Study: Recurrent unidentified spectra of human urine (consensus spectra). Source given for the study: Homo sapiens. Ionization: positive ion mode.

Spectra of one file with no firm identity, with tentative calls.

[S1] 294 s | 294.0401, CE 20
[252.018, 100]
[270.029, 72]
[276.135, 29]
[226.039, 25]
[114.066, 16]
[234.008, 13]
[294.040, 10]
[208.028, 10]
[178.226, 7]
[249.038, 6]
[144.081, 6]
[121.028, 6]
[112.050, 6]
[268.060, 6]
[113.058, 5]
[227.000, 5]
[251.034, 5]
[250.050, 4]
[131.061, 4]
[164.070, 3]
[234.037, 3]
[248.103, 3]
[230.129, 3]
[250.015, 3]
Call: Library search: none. No confident formula. By mass alone: 114.066 C4H8N3O+, 112.050 C4H6N3O+.

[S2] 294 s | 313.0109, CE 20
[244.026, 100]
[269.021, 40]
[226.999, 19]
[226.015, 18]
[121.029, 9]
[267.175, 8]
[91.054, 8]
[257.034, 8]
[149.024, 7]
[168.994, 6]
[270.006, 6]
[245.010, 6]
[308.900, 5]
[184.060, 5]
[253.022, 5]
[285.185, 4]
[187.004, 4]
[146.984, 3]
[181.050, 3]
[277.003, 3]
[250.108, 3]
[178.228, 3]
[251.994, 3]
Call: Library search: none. No confident formula. Mass differences fit CO2 to 269.021. By mass alone: 91.054 C7H7+.

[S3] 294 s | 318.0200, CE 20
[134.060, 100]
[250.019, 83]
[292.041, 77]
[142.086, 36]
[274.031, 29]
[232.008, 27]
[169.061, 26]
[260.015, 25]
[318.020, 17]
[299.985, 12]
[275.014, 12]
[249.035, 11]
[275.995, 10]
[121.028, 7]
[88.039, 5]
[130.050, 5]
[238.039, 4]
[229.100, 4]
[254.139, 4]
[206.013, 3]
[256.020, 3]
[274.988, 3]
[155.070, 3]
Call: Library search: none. No confident formula. Mass differences fit HNCO to 275.014, CO2 to 274.031. By mass alone: 88.039 C3H6NO2+.

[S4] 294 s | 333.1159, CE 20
[157.084, 100] = C6H14NaO3+
[333.116, 83] = C12H22NaO9+ (precursor)
[263.981, 4]
[121.028, 4] = C7H5O2+
[252.018, 4]
[267.134, 4]
[309.901, 3]
Call: Ion formula C12H22NaO9+; adduct and structure open. A better scan would help confirm this.

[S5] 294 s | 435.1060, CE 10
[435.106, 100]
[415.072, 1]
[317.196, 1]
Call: Ion formula C15H20N6NaO6S+; adduct and structure open. A better scan would help confirm this.

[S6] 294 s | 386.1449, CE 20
[210.113, 100] = C11H16NO3+
[62.060, 8] = C2H8NO+
[386.145, 7] = C17H24NO9+ (precursor)
[368.134, 5] = C17H22NO8+
[182.081, 5] = C9H12NO3+
[342.079, 4]
[210.076, 4]
[237.009, 3]
Call: Ion C17H24NO9+, likely [M+H]+ of C17H23NO9; structure open.

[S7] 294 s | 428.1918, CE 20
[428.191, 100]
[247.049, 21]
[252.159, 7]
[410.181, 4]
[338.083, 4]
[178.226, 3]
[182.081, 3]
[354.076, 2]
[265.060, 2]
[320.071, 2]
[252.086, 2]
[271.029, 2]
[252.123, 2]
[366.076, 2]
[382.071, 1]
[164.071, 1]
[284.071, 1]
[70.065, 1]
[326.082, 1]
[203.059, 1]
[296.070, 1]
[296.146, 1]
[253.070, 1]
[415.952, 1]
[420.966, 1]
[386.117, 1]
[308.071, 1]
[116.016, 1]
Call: Best ion formula, uncertain: C20H30NO9+. A better scan would help confirm this.

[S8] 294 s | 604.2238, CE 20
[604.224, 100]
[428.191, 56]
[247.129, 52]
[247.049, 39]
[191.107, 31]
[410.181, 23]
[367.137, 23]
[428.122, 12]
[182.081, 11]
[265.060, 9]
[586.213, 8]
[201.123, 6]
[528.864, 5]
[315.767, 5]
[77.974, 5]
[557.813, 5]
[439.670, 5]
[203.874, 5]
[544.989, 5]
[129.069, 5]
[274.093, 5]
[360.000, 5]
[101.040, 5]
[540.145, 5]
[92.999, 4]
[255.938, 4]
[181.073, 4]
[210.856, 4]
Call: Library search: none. No confident formula. Mass differences fit H2O to 586.213, C6H8O6 to 428.191.

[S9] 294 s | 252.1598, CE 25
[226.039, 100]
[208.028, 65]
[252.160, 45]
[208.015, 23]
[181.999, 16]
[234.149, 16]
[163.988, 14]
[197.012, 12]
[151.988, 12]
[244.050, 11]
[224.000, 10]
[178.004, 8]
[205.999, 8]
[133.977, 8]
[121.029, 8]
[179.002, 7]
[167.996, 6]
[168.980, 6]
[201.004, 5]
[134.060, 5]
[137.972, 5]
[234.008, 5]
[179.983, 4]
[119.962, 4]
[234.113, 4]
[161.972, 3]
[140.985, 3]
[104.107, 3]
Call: Ion formula C14H22NO3+; adduct and structure open. A better scan would help confirm this. Much of the strong signal is not assigned to this ion.

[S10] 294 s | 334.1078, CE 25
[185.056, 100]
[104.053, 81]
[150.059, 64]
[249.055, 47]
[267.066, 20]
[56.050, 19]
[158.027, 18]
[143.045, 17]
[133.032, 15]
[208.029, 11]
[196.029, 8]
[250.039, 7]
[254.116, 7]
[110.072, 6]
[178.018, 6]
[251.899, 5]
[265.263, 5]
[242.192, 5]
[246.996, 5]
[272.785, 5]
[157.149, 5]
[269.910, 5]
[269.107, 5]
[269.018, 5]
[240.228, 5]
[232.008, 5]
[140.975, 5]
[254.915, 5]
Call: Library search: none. No confident formula. By mass alone: 143.045 C5H7N2O3+, 110.072 C5H8N3+, 56.050 C3H6N+.

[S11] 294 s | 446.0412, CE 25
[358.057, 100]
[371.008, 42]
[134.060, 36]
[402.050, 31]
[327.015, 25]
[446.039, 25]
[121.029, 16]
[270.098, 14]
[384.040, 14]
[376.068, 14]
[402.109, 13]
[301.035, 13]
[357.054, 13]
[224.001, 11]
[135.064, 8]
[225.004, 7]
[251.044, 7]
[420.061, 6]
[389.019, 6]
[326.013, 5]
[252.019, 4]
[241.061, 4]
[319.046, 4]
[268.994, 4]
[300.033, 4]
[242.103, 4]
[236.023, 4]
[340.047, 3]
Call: Likely metal adduct ion.

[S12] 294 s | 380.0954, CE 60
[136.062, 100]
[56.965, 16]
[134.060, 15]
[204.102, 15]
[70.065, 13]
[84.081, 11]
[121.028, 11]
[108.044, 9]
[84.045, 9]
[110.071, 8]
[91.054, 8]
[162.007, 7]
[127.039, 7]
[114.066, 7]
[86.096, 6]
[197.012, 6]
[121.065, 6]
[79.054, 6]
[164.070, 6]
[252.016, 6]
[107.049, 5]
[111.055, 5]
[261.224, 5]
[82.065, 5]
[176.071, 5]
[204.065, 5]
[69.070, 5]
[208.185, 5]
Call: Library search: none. No confident formula. By mass alone: 136.062 C5H6N5+, 134.060 C8H8NO+, 127.039 C6H7O3+, 121.065 C8H9O+, 121.028 C7H5O2+, 114.066 C4H8N3O+, 111.055 C5H7N2O+, 110.071 C5H8N3+, 108.044 C6H6NO+, 107.049 C7H7O+, 91.054 C7H7+, 86.096 C5H12N+, 84.081 C5H10N+, 84.045 C4H6NO+, 79.054 C6H7+, 70.065 C4H8N+.

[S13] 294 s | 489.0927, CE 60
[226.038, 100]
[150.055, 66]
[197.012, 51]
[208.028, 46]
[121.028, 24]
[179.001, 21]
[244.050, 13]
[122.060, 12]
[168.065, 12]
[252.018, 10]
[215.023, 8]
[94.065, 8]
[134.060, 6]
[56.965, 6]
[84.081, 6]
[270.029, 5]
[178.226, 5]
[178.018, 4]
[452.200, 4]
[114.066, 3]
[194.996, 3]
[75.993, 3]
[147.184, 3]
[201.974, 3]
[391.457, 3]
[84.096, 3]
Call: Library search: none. No confident formula. By mass alone: 168.065 C8H10NO3+, 150.055 C8H8NO2+, 134.060 C8H8NO+, 122.060 C7H8NO+, 121.028 C7H5O2+, 94.065 C6H8N+, 84.081 C5H10N+.

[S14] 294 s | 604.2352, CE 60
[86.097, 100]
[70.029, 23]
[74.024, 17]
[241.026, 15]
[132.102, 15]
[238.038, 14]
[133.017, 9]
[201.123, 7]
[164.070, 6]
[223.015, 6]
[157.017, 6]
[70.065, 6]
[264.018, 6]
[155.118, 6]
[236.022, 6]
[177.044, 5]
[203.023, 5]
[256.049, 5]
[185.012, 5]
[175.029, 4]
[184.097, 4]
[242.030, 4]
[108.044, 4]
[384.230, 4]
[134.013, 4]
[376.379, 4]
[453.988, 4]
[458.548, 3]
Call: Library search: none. No confident formula. By mass alone: 155.118 C8H15N2O+, 132.102 C6H14NO2+, 86.097 C5H12N+, 74.024 C2H4NO2+, 70.065 C4H8N+, 70.029 C3H4NO+.

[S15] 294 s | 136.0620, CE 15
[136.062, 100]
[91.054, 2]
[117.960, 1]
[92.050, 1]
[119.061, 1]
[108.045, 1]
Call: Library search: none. No confident formula. By mass alone: 119.061 C7H7N2+, 108.045 C6H6NO+, 92.050 C6H6N+, 91.054 C7H7+.

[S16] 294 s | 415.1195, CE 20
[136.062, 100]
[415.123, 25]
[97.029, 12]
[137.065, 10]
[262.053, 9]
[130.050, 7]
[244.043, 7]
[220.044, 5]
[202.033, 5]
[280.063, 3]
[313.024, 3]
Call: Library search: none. No confident formula. By mass alone: 136.062 C5H6N5+, 130.050 C5H8NO3+, 97.029 C5H5O2+.

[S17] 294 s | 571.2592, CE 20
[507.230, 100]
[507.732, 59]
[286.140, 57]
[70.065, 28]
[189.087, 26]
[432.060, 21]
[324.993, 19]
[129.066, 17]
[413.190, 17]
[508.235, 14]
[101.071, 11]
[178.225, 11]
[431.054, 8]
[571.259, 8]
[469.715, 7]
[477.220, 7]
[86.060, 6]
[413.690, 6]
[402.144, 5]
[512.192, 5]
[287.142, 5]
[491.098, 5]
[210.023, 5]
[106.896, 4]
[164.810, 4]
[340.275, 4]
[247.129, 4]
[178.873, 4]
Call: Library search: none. No confident formula. By mass alone: 129.066 C5H9N2O2+, 101.071 C4H9N2O+, 86.060 C4H8NO+, 70.065 C4H8N+.

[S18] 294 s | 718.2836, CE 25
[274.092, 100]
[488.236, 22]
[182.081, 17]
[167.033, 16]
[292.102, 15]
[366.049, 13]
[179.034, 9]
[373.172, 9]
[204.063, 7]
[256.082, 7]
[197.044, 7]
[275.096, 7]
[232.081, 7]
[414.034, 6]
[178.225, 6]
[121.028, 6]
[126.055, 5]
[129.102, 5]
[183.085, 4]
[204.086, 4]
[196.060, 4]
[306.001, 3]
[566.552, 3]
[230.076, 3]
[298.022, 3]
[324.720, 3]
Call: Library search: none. No confident formula. By mass alone: 129.102 C6H13N2O+, 126.055 C6H8NO2+.

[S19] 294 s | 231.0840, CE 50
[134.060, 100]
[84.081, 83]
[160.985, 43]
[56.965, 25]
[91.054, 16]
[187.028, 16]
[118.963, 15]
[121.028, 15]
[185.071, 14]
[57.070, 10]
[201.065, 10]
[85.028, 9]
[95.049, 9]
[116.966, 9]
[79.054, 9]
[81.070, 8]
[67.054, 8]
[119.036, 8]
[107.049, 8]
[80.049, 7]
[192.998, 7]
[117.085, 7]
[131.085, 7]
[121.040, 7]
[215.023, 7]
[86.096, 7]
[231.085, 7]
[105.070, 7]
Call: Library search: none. No confident formula. By mass alone: 131.085 C10H11+, 107.049 C7H7O+, 105.070 C8H9+, 95.049 C6H7O+, 91.054 C7H7+, 84.081 C5H10N+, 81.070 C6H9+, 80.049 C5H6N+, 79.054 C6H7+, 67.054 C5H7+, 57.070 C4H9+.
